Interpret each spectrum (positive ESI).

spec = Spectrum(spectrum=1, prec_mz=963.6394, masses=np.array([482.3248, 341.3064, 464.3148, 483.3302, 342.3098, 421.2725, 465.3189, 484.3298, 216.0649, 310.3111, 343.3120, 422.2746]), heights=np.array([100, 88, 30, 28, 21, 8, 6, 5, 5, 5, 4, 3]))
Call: Composition C46H97N2O14P2+; not identified further. Observed at 7.6 min.

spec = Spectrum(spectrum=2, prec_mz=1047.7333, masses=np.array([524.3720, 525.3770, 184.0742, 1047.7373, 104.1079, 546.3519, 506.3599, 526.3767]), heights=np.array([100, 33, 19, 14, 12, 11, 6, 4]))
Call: Composition C52H109N2O14P2+; not identified further. Much of the strong signal is not assigned to this ion. Observed at 7.7 min.

spec = Spectrum(spectrum=3, prec_mz=468.3456, masses=np.array([294.3173, 295.3191, 312.3271, 155.0111, 466.3340, 448.3168, 313.3304, 392.2966, 98.9860, 123.0425, 209.0789, 142.0271, 193.0831, 84.0820, 296.3252, 179.0680]), heights=np.array([100, 29, 20, 8, 7, 6, 6, 5, 4, 4, 4, 3, 3, 3, 2, 2]), ann=["C20H40N+ loss of C3H11O6P", "", "", "C3H8O5P+", "", "", "", "C20H43NO4P+ loss of C3H8O2", "H4O4P+", "", "", "", "", "", "", ""])
Call: Ion formula probably C23H51NO6P+. The call may need more than this one scan. Observed at 7.7 min.

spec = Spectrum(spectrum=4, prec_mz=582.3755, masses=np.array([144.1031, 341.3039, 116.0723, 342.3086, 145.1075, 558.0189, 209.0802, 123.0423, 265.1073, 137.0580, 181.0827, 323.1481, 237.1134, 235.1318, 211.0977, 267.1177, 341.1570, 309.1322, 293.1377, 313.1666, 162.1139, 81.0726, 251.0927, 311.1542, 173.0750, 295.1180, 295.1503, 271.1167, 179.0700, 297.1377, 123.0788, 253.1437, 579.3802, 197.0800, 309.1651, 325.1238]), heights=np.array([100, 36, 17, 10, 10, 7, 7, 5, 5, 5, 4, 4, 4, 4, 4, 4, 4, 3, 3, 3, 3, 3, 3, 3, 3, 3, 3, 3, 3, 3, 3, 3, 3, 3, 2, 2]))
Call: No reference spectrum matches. Formula: undetermined. By mass alone: 144.1031 C7H14NO2+, 116.0723 C5H10NO2+. Observed at 8.1 min.

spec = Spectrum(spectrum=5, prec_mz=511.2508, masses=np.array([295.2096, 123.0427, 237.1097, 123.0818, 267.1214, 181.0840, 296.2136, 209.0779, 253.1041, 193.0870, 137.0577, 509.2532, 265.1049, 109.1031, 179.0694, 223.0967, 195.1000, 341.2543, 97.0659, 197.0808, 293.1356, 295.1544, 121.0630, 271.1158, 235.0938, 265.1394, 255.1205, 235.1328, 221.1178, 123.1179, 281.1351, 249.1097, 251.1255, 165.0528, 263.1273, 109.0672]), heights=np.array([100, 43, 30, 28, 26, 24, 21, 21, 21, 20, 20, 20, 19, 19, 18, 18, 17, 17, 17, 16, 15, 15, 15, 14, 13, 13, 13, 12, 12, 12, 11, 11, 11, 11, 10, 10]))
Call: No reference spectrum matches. Formula: undetermined. By mass alone: 123.1179 C9H15+, 97.0659 C6H9O+. Observed at 10.4 min.

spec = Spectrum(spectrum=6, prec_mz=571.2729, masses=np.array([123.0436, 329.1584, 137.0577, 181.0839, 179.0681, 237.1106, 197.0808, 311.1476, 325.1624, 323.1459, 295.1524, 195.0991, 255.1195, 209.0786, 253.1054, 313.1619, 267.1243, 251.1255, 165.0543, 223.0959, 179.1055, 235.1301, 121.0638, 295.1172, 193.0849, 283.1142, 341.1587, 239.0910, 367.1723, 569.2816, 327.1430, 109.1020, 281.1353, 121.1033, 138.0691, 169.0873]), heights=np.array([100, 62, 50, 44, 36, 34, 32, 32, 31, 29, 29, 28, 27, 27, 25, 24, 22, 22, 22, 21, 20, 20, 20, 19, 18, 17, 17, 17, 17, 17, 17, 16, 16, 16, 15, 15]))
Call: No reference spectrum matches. Formula: undetermined. By mass alone: 109.1020 C8H13+. Observed at 10.5 min.

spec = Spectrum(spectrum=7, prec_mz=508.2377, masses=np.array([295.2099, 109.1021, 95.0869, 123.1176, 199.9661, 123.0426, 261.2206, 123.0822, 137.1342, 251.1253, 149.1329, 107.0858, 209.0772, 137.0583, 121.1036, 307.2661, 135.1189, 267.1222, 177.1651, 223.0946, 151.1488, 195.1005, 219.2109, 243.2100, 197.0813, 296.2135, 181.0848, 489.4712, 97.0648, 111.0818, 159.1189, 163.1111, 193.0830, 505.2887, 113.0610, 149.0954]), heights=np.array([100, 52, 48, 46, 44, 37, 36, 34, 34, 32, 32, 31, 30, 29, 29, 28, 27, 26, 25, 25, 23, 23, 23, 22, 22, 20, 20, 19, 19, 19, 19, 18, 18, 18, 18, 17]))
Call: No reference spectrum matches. Formula: undetermined. By mass alone: 159.1189 C12H15+, 137.1342 C10H17+, 123.1176 C9H15+, 113.0610 C6H9O2+, 111.0818 C7H11O+, 109.1021 C8H13+, 95.0869 C7H11+. Observed at 10.6 min.

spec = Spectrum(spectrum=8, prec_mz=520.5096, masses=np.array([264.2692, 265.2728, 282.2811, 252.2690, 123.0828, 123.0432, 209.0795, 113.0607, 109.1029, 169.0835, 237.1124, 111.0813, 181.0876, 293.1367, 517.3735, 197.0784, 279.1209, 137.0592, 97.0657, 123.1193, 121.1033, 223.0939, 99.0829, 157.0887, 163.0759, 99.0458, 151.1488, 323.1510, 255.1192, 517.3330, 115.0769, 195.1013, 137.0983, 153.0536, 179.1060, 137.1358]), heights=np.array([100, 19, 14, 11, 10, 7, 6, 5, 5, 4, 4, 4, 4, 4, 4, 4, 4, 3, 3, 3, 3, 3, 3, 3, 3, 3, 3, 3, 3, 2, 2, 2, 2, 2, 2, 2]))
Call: Composition C34H66NO2+; not identified further. This ion alone may not settle the call. Observed at 11.2 min.

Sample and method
Source given for the study: food metagenome
Instrument: maXis
Preparation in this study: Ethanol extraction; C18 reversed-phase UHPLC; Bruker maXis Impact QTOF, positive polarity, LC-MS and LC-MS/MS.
Setting: Amazon food
Method: C18 RP-UHPLC, maXis Impact, positive mode
Food: Fried egg
Extract: ethanol
Material: food
Study: UrbanizationGradient Foods
